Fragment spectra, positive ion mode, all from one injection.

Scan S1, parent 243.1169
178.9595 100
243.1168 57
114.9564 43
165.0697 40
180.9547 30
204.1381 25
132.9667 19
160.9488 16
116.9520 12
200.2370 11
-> Tentative composition C19H15+. The call may need more than this one scan. Much of the strong signal is not assigned to this ion. RT 2873 s.

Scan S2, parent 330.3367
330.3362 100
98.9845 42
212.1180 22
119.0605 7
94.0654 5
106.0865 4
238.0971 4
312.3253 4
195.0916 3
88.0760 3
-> Tentative composition C20H44NO2+. Another ion of the same compound would help confirm this. RT 2871 s.

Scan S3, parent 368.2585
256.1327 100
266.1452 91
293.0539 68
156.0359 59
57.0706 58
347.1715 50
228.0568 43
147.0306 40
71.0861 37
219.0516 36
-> Unassigned. RT 2879 s.

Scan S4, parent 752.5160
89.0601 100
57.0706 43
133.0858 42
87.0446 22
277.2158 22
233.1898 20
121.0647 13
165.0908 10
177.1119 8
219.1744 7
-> Likely CC(C)(C)CC(C)(C)c1ccc(OCCOCCOCCOCCOCCOCCOCCOCCOCCOCCOCCOCCO)cc1 (C38H70O13, [M+NH4]+). Likely class: Benzene and substituted derivatives. RT 2877 s.
Peak assignments: 277.2158: C18H29O2+ (*CCOCCOc1ccc(C(C)(C)CC(C)(C)C)cc1) | 233.1898: C16H25O+ (*CCOc1ccc(C(C)(C)CC(C)(C)C)cc1) | 219.1744: C15H23O+ (*COc1ccc(C(C)(C)CC(C)(C)C)cc1) | 177.1119: C8H17O4+ (*CCOCCOCCOCCO) | 165.0908: C10H13O2+ | 133.0858: C6H13O3+ (*CCOCCOCCO) | 121.0647: C8H9O+ | 89.0601: C4H9O2+ (*CCOCCO) | 87.0446: C4H7O2+ | 57.0706: C4H9+ (*C(C)(C)C)
Ranked candidates for C38H70O13 [M+NH4]+: 0.75 CC(C)(C)CC(C)(C)c1ccc(OCCOCCOCCOCCOCCOCCOCCOCCOCCOCCOCCOCCO)cc1 | 0.04 CCCCCCCCc1ccc(OCCOCCOCCOCCOCCOCCOCCOCCOCCOCCOCCOCCO)cc1 | 0.21 not listed

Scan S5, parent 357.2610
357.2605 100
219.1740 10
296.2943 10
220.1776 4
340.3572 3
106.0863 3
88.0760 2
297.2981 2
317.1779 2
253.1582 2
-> Composition C18H38NaO5+; not identified further. Another ion of the same compound would help confirm this. RT 2872 s.

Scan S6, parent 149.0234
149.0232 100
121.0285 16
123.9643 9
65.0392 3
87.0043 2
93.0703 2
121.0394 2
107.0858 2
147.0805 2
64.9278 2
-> Tentative composition C8H5O3+. Possibly formed in the source. RT 2876 s.

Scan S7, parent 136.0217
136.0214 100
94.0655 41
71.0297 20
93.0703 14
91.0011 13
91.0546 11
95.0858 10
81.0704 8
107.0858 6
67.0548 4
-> Tentative composition C7H6NS+. The call may need more than this one scan. RT 2878 s.

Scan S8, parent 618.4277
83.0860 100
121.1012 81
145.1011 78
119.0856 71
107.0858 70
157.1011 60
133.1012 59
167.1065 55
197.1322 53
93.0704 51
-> Formula candidates: C36H61NO5P+ 0.31. By mass alone: 157.1011 C12H13+, 145.1011 C11H13+, 133.1012 C10H13+, 121.1012 C9H13+, 119.0856 C9H11+, 107.0858 C8H11+, 93.0704 C7H9+, 83.0860 C6H11+. RT 2876 s.

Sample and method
Sample origin: Nelumbo nucifera
Acquired on: Q Exactive
Study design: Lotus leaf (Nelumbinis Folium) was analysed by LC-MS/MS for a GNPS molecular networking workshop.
Sample: method: Q Exactive; material: leaf
Dataset: Workshop molecular network
Accession: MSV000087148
